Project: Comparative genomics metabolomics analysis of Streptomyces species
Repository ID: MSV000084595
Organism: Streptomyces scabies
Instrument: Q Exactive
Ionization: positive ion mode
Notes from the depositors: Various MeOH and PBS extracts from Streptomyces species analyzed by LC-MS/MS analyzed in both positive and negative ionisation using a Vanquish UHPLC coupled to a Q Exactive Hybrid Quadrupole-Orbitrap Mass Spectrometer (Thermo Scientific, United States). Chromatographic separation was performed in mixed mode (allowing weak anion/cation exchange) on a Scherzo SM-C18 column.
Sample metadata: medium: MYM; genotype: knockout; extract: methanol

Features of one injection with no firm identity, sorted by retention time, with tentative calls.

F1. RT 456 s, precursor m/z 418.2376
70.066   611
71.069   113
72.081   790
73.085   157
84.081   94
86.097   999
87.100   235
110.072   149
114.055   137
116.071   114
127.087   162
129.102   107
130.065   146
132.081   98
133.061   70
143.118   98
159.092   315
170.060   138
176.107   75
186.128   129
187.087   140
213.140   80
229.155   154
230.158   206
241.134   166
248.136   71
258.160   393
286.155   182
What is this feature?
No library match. No confident formula. By mass alone: 159.092 C10H11N2+, 143.118 C7H15N2O+, 132.081 C9H10N+, 130.065 C9H8N+, 129.102 C6H13N2O+, 127.087 C6H11N2O+, 116.071 C5H10NO2+, 114.055 C5H8NO2+, 110.072 C5H8N3+, 86.097 C5H12N+, 84.081 C5H10N+, 72.081 C4H10N+. Commonly read as 159.092 (tryptophan immonium), 86.097 (leucine or isoleucine immonium), though other structures fit.

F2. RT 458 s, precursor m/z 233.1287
70.066   303 C4H8N+
72.081   422 C4H10N+
81.070   156 C6H9+
84.081   207 C5H10N+
86.061   389 C4H8NO+
86.097   294 C5H12N+
91.055   142 C7H7+
100.076   122 C5H10NO+
102.092   578 C5H12NO+
107.050   107 C7H7O+
110.072   245
119.049   98 C8H7O+
120.081   355 C8H10N+
123.117   203 C9H15+
134.060   246 C8H8NO+ loss of C5H9NO
136.076   999 C8H10NO+ loss of C5H7NO
168.138   190
171.092   788 C11H11N2+ loss of C2H6O2
173.137   75
174.969   115
175.087   169 C10H11N2O+ loss of C3H6O
176.094   112 C10H12N2O+•
177.102   125 C10H13N2O+ loss of C3H4O
189.102   323 C11H13N2O+ loss of C2H4O
190.110   264 C11H14N2O+•
207.112   130 C11H15N2O2+ loss of C2H2
217.098   236 C12H13N2O2+ loss of CH4
217.134   152
Annotation?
Tentative composition C13H17N2O2+. Another ion of the same compound would help confirm this.

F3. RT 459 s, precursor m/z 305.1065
70.066   81 C4H8N+
72.081   44 C4H10N+
81.045   91 C4H5N2+
81.070   40 C6H9+
84.045   27
84.081   70 C5H10N+
86.097   84 C5H12N+
100.076   31
102.092   52 C5H12NO+
110.072   44 C5H8N3+
114.055   63 C5H8NO2+
120.081   21
122.071   122 C6H8N3+
123.079   81
123.117   56
124.087   48 C6H10N3+
138.037   21
143.094   48
145.050   36
147.066   23
158.060   25
202.108   49
204.059   35
211.098   26
212.106   64
245.086   884 C12H13N4S+ loss of C2H4O2
277.112   98 C13H17N4OS+ loss of CO
305.107   999 C14H17N4O2S+ precursor
Best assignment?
Tentative composition C14H17N4O2S+.

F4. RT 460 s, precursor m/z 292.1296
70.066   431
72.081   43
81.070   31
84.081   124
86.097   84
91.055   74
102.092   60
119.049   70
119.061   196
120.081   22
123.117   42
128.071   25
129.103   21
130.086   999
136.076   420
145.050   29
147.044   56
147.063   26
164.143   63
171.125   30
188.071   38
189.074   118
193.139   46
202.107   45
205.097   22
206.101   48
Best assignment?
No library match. Formula candidates: C14H18N3O4+, score 0.85. Top candidate: [M+H]+ of C14H17N3O4. Under C14H18N3O4+: assigned ions: 164.143 C11H18N+, 147.044 C9H7O2+, 136.076 C8H10NO+, 130.086 C6H12NO2+, 123.117 C9H15+, 119.061 C7H7N2+, 119.049 C8H7O+, 102.092 C5H12NO+, 91.055 C7H7+, 86.097 C5H12N+, 84.081 C5H10N+, 72.081 C4H10N+, 70.066 C4H8N+.

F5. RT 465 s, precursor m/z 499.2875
70.066   999 C4H8N+
72.081   660 C4H10N+
83.061   137 C4H7N2+
84.045   106 C4H6NO+
84.081   140 C5H10N+
86.097   307 C5H12N+
101.071   93 C4H9N2O+
110.072   97 C5H8N3+
116.071   265 C5H10NO2+
129.102   279 C6H13N2O+
136.076   87 C8H10NO+
138.091   111 C8H12NO+
153.102   166 C8H13N2O+
155.082   88 C7H11N2O2+
181.097   472 C9H13N2O2+
182.129   373 C9H16N3O+
183.113   386 C9H15N2O2+
200.139   207 C9H18N3O2+
201.123   98 C9H17N2O3+
210.124   102 C10H16N3O2+
211.108   182 C10H15N2O3+
228.134   171 C10H18N3O3+
267.145   182
285.156   183 C12H21N4O4+
338.219   104
339.203   179 C16H27N4O4+
366.214   185 C17H28N5O4+
384.225   258 C17H30N5O5+
Best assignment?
C22H39N6O7+; most likely C22H38N6O7 as [M+H]+. No structure assigned.
Structure candidates for C22H38N6O7 [M+H]+, most likely first: CC(C)C(NC(=O)C(N)CCC(N)=O)C(=O)NCC(=O)NC(C(=O)N1CCCC1C(=O)O)C(C)C (in silico): 0.12; none of these: 0.88

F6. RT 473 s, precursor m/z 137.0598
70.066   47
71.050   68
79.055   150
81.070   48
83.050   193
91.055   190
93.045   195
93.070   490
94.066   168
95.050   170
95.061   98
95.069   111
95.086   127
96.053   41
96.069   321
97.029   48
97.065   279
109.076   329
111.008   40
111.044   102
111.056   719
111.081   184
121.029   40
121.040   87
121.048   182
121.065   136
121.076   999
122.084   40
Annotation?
C8H9O2+; most likely C8H8O2 as [M+H]+. No structure assigned. Much of the strong signal is not assigned to this ion.

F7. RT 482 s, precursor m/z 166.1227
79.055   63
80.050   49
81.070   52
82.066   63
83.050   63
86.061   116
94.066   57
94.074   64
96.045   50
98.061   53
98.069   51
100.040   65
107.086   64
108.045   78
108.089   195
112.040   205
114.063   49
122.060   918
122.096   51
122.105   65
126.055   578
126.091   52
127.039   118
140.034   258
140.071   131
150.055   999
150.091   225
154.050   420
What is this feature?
Tentative composition C10H16NO+. Much of the strong signal is not assigned to this ion.

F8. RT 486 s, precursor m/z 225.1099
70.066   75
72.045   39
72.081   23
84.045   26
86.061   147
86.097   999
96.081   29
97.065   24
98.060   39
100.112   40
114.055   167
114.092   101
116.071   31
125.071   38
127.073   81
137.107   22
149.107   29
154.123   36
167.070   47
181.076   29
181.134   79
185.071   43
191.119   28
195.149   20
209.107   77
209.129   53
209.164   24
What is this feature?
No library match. No confident formula. By mass alone: 114.092 C6H12NO+, 86.097 C5H12N+, 86.061 C4H8NO+, 70.066 C4H8N+. Commonly read as 86.097 (leucine or isoleucine immonium), though other structures fit.

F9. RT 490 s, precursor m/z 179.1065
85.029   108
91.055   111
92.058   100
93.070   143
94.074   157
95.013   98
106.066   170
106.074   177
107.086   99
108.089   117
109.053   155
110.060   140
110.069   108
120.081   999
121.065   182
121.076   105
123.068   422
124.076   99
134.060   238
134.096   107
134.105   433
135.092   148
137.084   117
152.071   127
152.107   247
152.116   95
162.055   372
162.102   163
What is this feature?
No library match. No confident formula. By mass alone: 135.092 C8H11N2+, 134.096 C9H12N+, 124.076 C7H10NO+, 121.076 C7H9N2+, 121.065 C8H9O+, 120.081 C8H10N+, 110.060 C6H8NO+, 107.086 C8H11+, 106.066 C7H8N+, 95.013 C5H3O2+, 93.070 C7H9+, 91.055 C7H7+, 85.029 C4H5O2+. Commonly read as 120.081 (phenylalanine immonium), though other structures fit.

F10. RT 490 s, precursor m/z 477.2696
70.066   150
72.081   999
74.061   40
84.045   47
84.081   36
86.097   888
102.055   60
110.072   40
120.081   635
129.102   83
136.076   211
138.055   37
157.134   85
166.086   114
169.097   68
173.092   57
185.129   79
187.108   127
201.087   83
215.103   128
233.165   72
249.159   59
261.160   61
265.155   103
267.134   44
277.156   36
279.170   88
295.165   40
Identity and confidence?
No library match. No confident formula. By mass alone: 173.092 C7H13N2O3+, 169.097 C8H13N2O2+, 157.134 C8H17N2O+, 136.076 C8H10NO+, 129.102 C6H13N2O+, 120.081 C8H10N+, 102.055 C4H8NO2+, 86.097 C5H12N+, 72.081 C4H10N+. Commonly read as 136.076 (tyrosine immonium), 120.081 (phenylalanine immonium), 86.097 (leucine or isoleucine immonium), though other structures fit.

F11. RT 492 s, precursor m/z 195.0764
70.067   323
79.055   151 C6H7+
81.070   149 C6H9+
93.070   213 C7H9+
95.050   138 C6H7O+
98.060   144 C5H8NO+ loss of C4H3NO2
107.050   129 C7H7O+ loss of C2H4N2O2
107.086   145 C8H11+ loss of CN2O3
110.060   159 C6H8NO+ loss of C3H3NO2
123.092   126 C7H11N2+ loss of C2O3
135.045   165 C8H7O2+ loss of CH4N2O
135.081   125
135.092   216
135.117   176
137.071   130 C7H9N2O+ loss of C2H2O2
139.087   999 C7H11N2O+ loss of C2O2
139.123   212
147.091   190
149.059   150
149.107   317
152.046   162 C8H8O3+•
163.039   244
167.069   705
167.082   141 C8H11N2O2+ loss of CO
167.118   130
168.066   159 C8H10NO3+ loss of HCN
177.103   374
195.076   338 C9H11N2O3+ precursor
Best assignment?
Tentative composition C9H11N2O3+.

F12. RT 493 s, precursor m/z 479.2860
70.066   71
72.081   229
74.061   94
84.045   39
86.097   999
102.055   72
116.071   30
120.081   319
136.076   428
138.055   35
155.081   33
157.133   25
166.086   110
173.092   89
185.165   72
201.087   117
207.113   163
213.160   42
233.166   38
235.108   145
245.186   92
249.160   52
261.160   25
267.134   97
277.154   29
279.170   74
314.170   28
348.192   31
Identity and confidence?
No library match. Formula candidates: C24H39N4O6+, score 0.22. By mass alone: 173.092 C7H13N2O3+, 136.076 C8H10NO+, 120.081 C8H10N+, 102.055 C4H8NO2+, 86.097 C5H12N+, 74.061 C3H8NO+, 72.081 C4H10N+, 70.066 C4H8N+. Commonly read as 136.076 (tyrosine immonium), 120.081 (phenylalanine immonium), 86.097 (leucine or isoleucine immonium), though other structures fit.

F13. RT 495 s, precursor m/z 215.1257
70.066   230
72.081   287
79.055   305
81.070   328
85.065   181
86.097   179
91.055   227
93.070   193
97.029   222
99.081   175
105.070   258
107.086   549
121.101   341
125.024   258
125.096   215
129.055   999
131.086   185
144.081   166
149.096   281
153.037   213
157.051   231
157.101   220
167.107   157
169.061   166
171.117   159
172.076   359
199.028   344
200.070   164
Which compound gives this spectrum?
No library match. No confident formula. By mass alone: 86.097 C5H12N+, 72.081 C4H10N+, 70.066 C4H8N+. Commonly read as 86.097 (leucine or isoleucine immonium), 70.066 (proline immonium), though other structures fit.

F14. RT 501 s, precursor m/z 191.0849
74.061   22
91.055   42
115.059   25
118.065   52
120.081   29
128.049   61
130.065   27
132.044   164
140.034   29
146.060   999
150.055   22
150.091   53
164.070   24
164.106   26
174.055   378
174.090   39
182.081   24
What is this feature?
Tentative composition C7H15N2O2S+. The call may need more than this one scan. Much of the strong signal is not assigned to this ion.

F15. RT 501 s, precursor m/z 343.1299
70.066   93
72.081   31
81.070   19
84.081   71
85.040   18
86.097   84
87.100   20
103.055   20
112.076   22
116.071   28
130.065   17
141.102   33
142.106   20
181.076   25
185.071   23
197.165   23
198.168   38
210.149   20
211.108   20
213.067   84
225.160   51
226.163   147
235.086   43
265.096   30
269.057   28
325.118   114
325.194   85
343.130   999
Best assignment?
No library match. No confident formula. By mass alone: 141.102 C7H13N2O+, 130.065 C9H8N+, 116.071 C5H10NO2+, 112.076 C6H10NO+, 103.055 C8H7+, 86.097 C5H12N+, 85.040 C3H5N2O+, 84.081 C5H10N+, 81.070 C6H9+, 72.081 C4H10N+, 70.066 C4H8N+. Commonly read as 86.097 (leucine or isoleucine immonium), 84.081 (lysine or pipecolate immonium), 70.066 (proline immonium), though other structures fit.

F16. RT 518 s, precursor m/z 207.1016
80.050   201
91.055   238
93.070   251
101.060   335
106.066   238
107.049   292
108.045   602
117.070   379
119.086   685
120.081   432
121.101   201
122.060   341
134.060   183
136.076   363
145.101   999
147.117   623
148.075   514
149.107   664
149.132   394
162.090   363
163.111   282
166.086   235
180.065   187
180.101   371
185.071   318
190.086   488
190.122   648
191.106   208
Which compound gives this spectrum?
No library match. No confident formula. Losses from the precursor: CO2 to 163.111, C3H2O3 to 121.101. By mass alone: 149.107 C9H13N2+, 147.117 C11H15+, 145.101 C11H13+, 136.076 C8H10NO+, 121.101 C9H13+, 119.086 C9H11+, 117.070 C9H9+, 107.049 C7H7O+, 101.060 C5H9O2+, 93.070 C7H9+, 91.055 C7H7+. Commonly read as 136.076 (tyrosine immonium), 91.055 (benzyl or tropylium), though other structures fit.

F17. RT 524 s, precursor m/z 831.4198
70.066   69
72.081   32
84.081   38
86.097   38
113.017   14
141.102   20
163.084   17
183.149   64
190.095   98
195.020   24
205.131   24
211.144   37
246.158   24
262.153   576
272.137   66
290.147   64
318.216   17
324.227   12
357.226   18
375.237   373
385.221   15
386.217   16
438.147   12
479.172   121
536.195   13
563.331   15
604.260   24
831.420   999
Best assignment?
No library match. No confident formula. By mass alone: 86.097 C5H12N+, 84.081 C5H10N+, 72.081 C4H10N+, 70.066 C4H8N+.

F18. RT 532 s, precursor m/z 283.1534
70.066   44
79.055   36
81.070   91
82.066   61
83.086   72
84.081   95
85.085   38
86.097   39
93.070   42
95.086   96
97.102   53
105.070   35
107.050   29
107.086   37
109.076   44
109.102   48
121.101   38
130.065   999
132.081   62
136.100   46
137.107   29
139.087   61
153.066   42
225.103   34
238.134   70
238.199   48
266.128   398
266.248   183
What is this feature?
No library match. No confident formula. Losses from the precursor: NH3 to 266.128. By mass alone: 139.087 C7H11N2O+, 132.081 C9H10N+, 130.065 C9H8N+, 97.102 C7H13+, 95.086 C7H11+, 84.081 C5H10N+, 83.086 C6H11+, 82.066 C5H8N+, 81.070 C6H9+. Commonly read as 130.065 (indole methylene), though other structures fit.

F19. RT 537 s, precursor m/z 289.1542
79.055   96 C6H7+
81.070   130 C6H9+
91.055   101 C7H7+
93.070   86 C7H9+
95.086   76 C7H11+
98.097   999 C6H12N+
105.070   530 C8H9+
107.086   81 C8H11+
109.065   84 C7H9O+
119.086   75 C9H11+
120.081   159 C8H10N+
121.065   56 C8H9O+
131.086   74 C10H11+
135.081   57 C9H11O+
145.101   72 C11H13+
149.096   73 C10H13O+
211.087   104 C13H11N2O+ loss of C3H10O2
227.082   96 C13H11N2O2+ loss of C3H10O
227.120   78
229.097   146 C13H13N2O2+ loss of C3H8O
230.979   58
239.002   63
245.117   94 C15H17O3+ loss of CH4N2
255.077   88
272.989   61
273.040   67
273.125   85
273.188   126
Identity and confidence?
Tentative composition C16H21N2O3+. A better scan would help confirm this.
